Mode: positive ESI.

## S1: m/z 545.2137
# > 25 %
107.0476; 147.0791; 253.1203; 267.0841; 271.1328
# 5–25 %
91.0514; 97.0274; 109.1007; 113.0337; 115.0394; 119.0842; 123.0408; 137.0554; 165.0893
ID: By mass alone: 119.0842 C9H11+, 113.0337 C4H5N2O2+, 109.1007 C8H13+, 97.0274 C5H5O2+. Formula: undetermined. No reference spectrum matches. tR 220 s.

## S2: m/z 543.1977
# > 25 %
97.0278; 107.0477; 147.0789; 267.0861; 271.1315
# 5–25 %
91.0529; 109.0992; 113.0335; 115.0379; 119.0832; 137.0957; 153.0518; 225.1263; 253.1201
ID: By mass alone: 115.0379 C5H7O3+, 113.0335 C4H5N2O2+, 97.0278 C5H5O2+, 91.0529 C7H7+. Formula: undetermined. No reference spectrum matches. tR 221 s.

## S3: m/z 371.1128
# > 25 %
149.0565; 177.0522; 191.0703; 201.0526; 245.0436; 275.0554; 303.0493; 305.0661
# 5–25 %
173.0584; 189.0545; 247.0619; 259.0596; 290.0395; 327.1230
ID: Best ion formula, uncertain: C20H19O7+. A better scan would help confirm this. tR 221 s.

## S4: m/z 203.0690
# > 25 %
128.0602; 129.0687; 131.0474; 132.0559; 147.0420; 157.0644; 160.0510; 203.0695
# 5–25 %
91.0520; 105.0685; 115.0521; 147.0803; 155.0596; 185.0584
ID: Best ion formula, uncertain: C12H11O3+. This ion alone may not settle the call. Estimated probability 0.80. tR 222 s.
Assigned peaks: 105.0685: C8H9+ (C4H2O3 lost); 128.0602: C10H8+•; 129.0687: C10H9+ (C2H2O3 lost); 131.0474: C9H7O+ (C3H4O2 lost); 132.0559: C9H8O+•; 147.0420: C9H7O2+ (C3H4O lost); 160.0510: C10H8O2+•; 185.0584: C12H9O2+ (H2O lost); 203.0695: C12H11O3+ precursor

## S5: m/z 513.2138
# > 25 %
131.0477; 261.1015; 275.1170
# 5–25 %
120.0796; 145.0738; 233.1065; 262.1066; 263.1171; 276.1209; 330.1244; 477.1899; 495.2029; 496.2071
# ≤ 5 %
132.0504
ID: Best ion formula, uncertain: C28H33O9+. A better scan would help confirm this. Much of the strong signal is not assigned to this ion. tR 223 s.

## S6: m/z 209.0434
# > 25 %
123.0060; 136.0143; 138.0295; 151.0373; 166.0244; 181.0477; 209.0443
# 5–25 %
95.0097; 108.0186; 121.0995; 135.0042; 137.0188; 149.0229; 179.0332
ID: Precursor loses CO to 181.0477. Formula candidates: C10H9O5+ (score 0.76, explains 51%). Assuming C10H9O5+: fragment formulas: 181.0477 C9H9O4+, 179.0332 C9H7O4+, 151.0373 C8H7O3+, 149.0229 C8H5O3+. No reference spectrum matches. tR 225 s.

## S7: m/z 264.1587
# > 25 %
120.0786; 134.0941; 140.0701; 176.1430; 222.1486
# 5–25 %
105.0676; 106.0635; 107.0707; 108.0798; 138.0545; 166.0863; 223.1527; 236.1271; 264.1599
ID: Likely formula C15H21NO3 ([M+H]+, ion C15H22NO3+). tR 227 s.

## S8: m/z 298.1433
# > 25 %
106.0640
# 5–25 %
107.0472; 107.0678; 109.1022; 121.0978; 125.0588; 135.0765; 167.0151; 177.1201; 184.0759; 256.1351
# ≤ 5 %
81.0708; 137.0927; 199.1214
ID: Likely formula C18H19NO3 ([M+H]+, ion C18H20NO3+). Estimated probability 0.77. tR 228 s.
Assigned peaks: 106.0640: C7H8N+; 107.0472: C7H7O+; 125.0588: C7H9O2+

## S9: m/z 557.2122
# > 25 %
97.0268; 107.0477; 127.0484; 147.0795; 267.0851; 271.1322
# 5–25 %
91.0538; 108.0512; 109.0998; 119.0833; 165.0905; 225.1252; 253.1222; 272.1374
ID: By mass alone: 127.0484 C5H7N2O2+, 109.0998 C8H13+, 91.0538 C7H7+. Formula: undetermined. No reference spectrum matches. tR 229 s.

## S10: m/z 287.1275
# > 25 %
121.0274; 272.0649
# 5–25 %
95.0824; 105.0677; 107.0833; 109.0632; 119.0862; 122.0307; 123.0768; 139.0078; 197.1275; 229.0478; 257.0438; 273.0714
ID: Best ion formula, uncertain: C17H19O4+. Estimated probability 0.75. tR 239 s.
Assigned peaks: 109.0632: C7H9O+; 121.0274: C7H5O2+; 229.0478: C13H9O4+ (C4H10 lost)

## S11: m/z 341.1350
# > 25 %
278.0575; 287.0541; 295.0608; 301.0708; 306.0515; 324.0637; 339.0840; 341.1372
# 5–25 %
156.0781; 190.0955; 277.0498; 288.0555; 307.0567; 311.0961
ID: Formula: undetermined. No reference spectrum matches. tR 240 s.

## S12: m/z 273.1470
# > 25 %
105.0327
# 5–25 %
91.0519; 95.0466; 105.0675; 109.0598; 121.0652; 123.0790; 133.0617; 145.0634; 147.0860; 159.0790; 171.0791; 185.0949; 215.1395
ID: Formula: undetermined. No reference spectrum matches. tR 240 s.

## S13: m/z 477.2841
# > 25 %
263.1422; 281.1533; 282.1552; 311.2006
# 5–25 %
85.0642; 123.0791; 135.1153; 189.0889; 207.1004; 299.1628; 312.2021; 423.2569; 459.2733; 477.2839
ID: Best ion formula, uncertain: C27H41O7+. This spectrum alone may not be enough to confirm it. tR 242 s.

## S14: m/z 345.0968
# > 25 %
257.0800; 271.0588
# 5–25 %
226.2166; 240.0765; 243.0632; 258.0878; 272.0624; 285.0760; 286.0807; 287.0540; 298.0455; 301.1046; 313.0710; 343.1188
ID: Likely Trypacidin, COC(=O)C1=CC(=O)C=C(OC)C12Oc1cc(C)cc(OC)c1C2=O (C18H16O7, [M+H]+). A better scan would help confirm this. Estimated probability 0.71. tR 242 s.
Structure candidates for C18H16O7 [M+H]+, most likely first: Trypacidin, COC(=O)C1=CC(=O)C=C(OC)C12Oc1cc(C)cc(OC)c1C2=O, p=0.71; not listed, p=0.29
Assigned peaks: 240.0765: C15H12O3+•; 243.0632: C14H11O4+; 271.0588: C15H11O5+ (C3H6O2 lost); 286.0807: C16H14O5+•; 298.0455: C16H10O6+•; 301.1046: C17H17O5+ (CO2 lost)

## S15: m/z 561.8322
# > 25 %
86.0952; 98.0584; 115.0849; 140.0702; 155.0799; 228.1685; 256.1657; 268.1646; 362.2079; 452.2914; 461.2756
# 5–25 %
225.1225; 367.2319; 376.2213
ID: By mass alone: 115.0849 C5H11N2O+, 86.0952 C5H12N+. Commonly read as 86.0952 (leucine or isoleucine immonium), though other structures fit. Formula: undetermined. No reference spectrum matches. tR 244 s.

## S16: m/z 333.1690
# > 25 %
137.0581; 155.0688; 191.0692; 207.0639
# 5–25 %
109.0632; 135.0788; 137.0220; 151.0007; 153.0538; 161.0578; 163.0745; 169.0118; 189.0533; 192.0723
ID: Likely formula C19H24O5 ([M+H]+, ion C19H25O5+). Estimated probability 0.82. tR 246 s.
Assigned peaks: 109.0632: C7H9O+; 135.0788: C9H11O+; 137.0220: C7H5O3+; 137.0581: C8H9O2+; 153.0538: C8H9O3+; 155.0688: C8H11O3+; 161.0578: C10H9O2+; 163.0745: C10H11O2+; 169.0118: C7H5O5+; 189.0533: C11H9O3+; 191.0692: C11H11O3+; 207.0639: C11H11O4+

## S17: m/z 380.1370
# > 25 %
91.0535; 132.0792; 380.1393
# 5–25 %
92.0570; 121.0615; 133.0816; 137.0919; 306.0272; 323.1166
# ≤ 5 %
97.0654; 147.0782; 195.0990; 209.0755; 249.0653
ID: By mass alone: 132.0792 C9H10N+, 91.0535 C7H7+. Commonly read as 91.0535 (benzyl or tropylium), though other structures fit. Formula: undetermined. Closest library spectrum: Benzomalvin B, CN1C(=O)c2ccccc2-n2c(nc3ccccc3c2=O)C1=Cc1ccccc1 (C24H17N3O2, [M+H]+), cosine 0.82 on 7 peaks; too weak to name it. tR 252 s.

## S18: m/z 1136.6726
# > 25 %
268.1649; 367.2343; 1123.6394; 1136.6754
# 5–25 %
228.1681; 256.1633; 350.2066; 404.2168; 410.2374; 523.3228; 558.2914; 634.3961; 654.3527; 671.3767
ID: Formula: undetermined. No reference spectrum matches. tR 255 s.

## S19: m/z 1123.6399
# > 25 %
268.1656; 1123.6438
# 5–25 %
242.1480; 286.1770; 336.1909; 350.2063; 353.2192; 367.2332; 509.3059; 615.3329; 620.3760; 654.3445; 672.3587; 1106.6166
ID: Formula: undetermined. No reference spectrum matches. tR 259 s.

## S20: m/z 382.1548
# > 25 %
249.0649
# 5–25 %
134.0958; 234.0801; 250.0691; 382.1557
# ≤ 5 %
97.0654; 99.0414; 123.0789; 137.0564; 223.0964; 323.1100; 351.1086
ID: Ion formula C24H20N3O2+; adduct and structure open. A better scan would help confirm this. tR 261 s.

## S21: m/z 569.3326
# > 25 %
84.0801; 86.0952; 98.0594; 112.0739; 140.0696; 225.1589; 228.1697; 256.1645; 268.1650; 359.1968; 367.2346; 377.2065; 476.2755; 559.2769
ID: By mass alone: 140.0696 C7H10NO2+, 98.0594 C5H8NO+, 86.0952 C5H12N+, 84.0801 C5H10N+. Commonly read as 86.0952 (leucine or isoleucine immonium), 84.0801 (lysine or pipecolate immonium), though other structures fit. Formula: undetermined. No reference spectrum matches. tR 265 s.

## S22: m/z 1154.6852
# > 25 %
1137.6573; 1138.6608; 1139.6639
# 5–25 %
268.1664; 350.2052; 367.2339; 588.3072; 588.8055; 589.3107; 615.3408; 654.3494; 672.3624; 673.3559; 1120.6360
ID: Best ion formula, uncertain: C57H92N11O14+. This ion alone may not settle the call. tR 265 s.

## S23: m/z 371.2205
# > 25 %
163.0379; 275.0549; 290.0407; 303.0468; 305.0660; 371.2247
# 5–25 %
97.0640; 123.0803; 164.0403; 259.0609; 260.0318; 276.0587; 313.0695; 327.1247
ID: Best ion formula, uncertain: C23H31O4+. Much of the strong signal is not assigned to this ion. tR 266 s.

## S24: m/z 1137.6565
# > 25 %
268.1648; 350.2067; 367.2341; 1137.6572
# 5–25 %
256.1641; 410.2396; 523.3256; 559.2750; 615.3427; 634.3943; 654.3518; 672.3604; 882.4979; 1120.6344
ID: Formula: undetermined. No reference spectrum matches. tR 266 s.

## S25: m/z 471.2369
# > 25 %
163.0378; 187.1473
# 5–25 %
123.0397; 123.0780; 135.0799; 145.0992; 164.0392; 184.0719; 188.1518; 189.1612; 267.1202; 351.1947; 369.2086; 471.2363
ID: By mass alone: 145.0992 C11H13+, 135.0799 C9H11O+. Formula: undetermined. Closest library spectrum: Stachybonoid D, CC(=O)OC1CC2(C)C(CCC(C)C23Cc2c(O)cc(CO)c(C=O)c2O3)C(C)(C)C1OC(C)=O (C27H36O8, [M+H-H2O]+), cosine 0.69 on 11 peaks; too weak to name it. tR 274 s.

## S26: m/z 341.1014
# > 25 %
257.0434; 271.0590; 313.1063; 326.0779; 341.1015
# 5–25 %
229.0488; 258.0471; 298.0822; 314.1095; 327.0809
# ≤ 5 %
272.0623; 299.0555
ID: Best ion formula, uncertain: C19H17O6+. May be an in-source fragment. tR 277 s.

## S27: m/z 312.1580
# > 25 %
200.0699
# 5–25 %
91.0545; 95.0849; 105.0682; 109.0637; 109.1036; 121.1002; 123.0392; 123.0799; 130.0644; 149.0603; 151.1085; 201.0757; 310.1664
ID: By mass alone: 130.0644 C9H8N+, 123.0799 C8H11O+, 121.1002 C9H13+, 109.0637 C7H9O+, 105.0682 C8H9+, 95.0849 C7H11+. Formula: undetermined. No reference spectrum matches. tR 282 s.

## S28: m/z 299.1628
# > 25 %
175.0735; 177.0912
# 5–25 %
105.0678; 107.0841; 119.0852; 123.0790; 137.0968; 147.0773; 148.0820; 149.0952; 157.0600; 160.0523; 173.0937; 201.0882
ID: Best ion formula, uncertain: C19H23O3+. Estimated probability 0.53. tR 294 s.
Assigned peaks: 107.0841: C8H11+; 119.0852: C9H11+; 123.0790: C8H11O+; 149.0952: C10H13O+; 173.0937: C12H13O+; 175.0735: C11H11O2+; 201.0882: C13H13O2+ (C6H10O lost)

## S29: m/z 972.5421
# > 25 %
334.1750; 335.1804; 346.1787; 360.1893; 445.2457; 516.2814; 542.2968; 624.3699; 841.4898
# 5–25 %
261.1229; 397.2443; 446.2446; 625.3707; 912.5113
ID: Precursor loses C2H4O2 to 912.5113. Formula: undetermined. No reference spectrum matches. tR 317 s.

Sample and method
Sample origin: Liua muriformis
Mass spectrometer: impact HD
Study design: Diverse fungal isolates were grown on a Cheerios-based medium and their extracts profiled by LC-MS/MS for GNPS molecular networking. Runs include fungal samples, medium controls, blanks and pooled QC.
Preparation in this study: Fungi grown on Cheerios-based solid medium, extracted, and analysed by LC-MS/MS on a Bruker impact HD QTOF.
Material: fungal culture extract
Medium: Cheerios-based medium
Dataset: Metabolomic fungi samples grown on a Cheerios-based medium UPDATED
Tags: Metabolomic, fungi, Microbes, Cheerios
